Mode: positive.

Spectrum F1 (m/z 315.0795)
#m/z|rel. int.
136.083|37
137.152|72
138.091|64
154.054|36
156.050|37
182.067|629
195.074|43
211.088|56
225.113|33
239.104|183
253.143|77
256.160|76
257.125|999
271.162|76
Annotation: Tentative composition C10H16N2NaO8+. A better scan would help confirm this. Some main peaks are unassigned, so the spectrum may be mixed. Eluted at 3.5 min.

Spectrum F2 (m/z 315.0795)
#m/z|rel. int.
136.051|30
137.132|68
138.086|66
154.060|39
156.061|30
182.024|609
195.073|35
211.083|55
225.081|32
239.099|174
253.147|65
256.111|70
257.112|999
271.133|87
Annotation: Tentative composition C10H16N2NaO8+. A better scan would help confirm this. Some main peaks are unassigned, so the spectrum may be mixed. Eluted at 3.5 min.

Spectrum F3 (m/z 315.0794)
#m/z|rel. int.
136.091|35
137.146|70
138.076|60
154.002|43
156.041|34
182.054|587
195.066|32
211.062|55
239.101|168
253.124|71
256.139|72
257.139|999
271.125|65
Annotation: Tentative composition C10H16N2NaO8+. A better scan would help confirm this. Some main peaks are unassigned, so the spectrum may be mixed. Eluted at 3.5 min.

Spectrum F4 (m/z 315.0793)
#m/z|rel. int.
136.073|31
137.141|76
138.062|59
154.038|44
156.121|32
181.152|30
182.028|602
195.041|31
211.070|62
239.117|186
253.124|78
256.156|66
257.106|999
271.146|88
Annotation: Tentative composition C10H16N2NaO8+. A better scan would help confirm this. Some main peaks are unassigned, so the spectrum may be mixed. Eluted at 3.5 min.

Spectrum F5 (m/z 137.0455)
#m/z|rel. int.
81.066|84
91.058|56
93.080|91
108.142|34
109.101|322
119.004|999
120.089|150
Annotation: Tentative composition C5H5N4O+. A better scan would help confirm this. Some main peaks are unassigned, so the spectrum may be mixed. Eluted at 3.5 min.

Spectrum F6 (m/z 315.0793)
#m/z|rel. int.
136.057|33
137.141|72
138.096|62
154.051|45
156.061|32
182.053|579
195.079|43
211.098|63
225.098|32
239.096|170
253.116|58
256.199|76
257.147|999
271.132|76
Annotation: Tentative composition C10H16N2NaO8+. A better scan would help confirm this. Some main peaks are unassigned, so the spectrum may be mixed. Eluted at 3.5 min.

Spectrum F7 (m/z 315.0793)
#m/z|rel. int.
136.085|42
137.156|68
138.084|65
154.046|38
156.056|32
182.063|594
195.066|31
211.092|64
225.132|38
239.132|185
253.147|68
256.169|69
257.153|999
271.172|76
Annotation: Tentative composition C10H16N2NaO8+. A better scan would help confirm this. Some main peaks are unassigned, so the spectrum may be mixed. Eluted at 3.5 min.

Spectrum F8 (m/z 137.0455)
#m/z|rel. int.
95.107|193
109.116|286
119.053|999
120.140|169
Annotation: Tentative composition C5H5N4O+. A better scan would help confirm this. Some main peaks are unassigned, so the spectrum may be mixed. Eluted at 3.5 min.

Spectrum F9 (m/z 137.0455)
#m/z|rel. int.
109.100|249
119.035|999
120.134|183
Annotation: Likely formula C5H4N4O ([M+H]+, ion C5H5N4O+). Estimated probability 0.73. Eluted at 3.6 min.
Ranked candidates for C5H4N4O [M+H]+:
Hypoxanthine, Oc1ncnc2nc[nH]c12 (0.26)
2-Hydroxypurine, O=c1ncc2[nH]cnc2[nH]1 (0.07)
something else (0.67)
Assigned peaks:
119.035 C5H3N4+ (loss of H2O)

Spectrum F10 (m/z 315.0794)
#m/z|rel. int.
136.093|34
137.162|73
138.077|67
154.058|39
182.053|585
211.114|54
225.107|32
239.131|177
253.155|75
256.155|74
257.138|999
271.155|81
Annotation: Ion formula C10H16N2NaO8+; adduct and structure open. A better scan would help confirm this. Some main peaks are unassigned, so the spectrum may be mixed. Eluted at 3.6 min.

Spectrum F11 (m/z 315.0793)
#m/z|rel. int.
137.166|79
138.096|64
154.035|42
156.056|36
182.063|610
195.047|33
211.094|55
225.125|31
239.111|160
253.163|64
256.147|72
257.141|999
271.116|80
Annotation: Ion formula C10H16N2NaO8+; adduct and structure open. A better scan would help confirm this. Some main peaks are unassigned, so the spectrum may be mixed. Eluted at 3.6 min.

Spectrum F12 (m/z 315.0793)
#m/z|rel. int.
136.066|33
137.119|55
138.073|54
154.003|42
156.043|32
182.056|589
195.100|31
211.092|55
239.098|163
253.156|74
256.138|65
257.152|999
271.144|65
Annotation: Tentative composition C10H16N2NaO8+. A better scan would help confirm this. Some main peaks are unassigned, so the spectrum may be mixed. Eluted at 3.6 min.

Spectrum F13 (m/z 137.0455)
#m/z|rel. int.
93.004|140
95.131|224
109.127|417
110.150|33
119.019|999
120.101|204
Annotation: Tentative composition C4H9O5+. A better scan would help confirm this. Some main peaks are unassigned, so the spectrum may be mixed. Eluted at 3.6 min.

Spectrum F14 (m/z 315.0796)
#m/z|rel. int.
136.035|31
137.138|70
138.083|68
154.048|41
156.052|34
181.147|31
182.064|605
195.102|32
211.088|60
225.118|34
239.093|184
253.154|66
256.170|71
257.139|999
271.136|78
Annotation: Ion formula C10H16N2NaO8+; adduct and structure open. A better scan would help confirm this. Some main peaks are unassigned, so the spectrum may be mixed. Eluted at 3.6 min.

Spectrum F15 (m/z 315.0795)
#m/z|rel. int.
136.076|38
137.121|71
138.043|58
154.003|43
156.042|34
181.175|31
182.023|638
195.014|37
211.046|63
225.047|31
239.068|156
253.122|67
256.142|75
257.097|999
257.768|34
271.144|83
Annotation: Ion formula C10H16N2NaO8+; adduct and structure open. A better scan would help confirm this. Some main peaks are unassigned, so the spectrum may be mixed. Eluted at 3.6 min.

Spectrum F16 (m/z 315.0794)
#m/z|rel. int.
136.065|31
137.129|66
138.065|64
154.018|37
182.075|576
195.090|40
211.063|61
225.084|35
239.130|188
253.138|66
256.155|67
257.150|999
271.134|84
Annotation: Ion formula C10H16N2NaO8+; adduct and structure open. A better scan would help confirm this. Some main peaks are unassigned, so the spectrum may be mixed. Eluted at 3.6 min.

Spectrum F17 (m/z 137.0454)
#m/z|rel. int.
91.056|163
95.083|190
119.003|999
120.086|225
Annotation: Tentative composition C5H5N4O+. A better scan would help confirm this. Some main peaks are unassigned, so the spectrum may be mixed. Eluted at 3.7 min.

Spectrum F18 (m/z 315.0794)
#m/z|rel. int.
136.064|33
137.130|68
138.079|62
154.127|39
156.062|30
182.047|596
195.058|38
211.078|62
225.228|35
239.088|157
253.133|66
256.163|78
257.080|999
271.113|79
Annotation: Ion formula C10H16N2NaO8+; adduct and structure open. Some main peaks are unassigned, so the spectrum may be mixed. Eluted at 3.7 min.

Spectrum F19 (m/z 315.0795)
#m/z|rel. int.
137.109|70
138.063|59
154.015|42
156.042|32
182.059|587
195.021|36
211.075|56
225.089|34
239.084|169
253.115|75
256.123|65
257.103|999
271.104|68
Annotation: Tentative composition C10H16N2NaO8+. A better scan would help confirm this. Some main peaks are unassigned, so the spectrum may be mixed. Eluted at 3.7 min.

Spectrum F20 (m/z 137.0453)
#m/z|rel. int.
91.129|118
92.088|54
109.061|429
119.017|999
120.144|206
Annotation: Tentative composition C5H5N4O+. A better scan would help confirm this. Some main peaks are unassigned, so the spectrum may be mixed. Eluted at 3.7 min.

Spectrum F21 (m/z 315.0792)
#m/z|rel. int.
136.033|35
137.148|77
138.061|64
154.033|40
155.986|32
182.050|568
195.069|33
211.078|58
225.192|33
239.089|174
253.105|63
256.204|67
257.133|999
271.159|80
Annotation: Tentative composition C10H16N2NaO8+. A better scan would help confirm this. Some main peaks are unassigned, so the spectrum may be mixed. Eluted at 3.7 min.

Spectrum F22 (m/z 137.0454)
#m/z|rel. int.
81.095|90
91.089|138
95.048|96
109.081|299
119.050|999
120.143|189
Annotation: Tentative composition C5H5N4O+. A better scan would help confirm this. Some main peaks are unassigned, so the spectrum may be mixed. Eluted at 3.7 min.

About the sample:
MS platform: LTQ Orbitrap Velos (Thermo Scientific)
Preparation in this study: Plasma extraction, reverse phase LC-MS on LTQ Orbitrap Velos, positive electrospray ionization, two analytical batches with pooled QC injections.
Run type: pooled QC
Title: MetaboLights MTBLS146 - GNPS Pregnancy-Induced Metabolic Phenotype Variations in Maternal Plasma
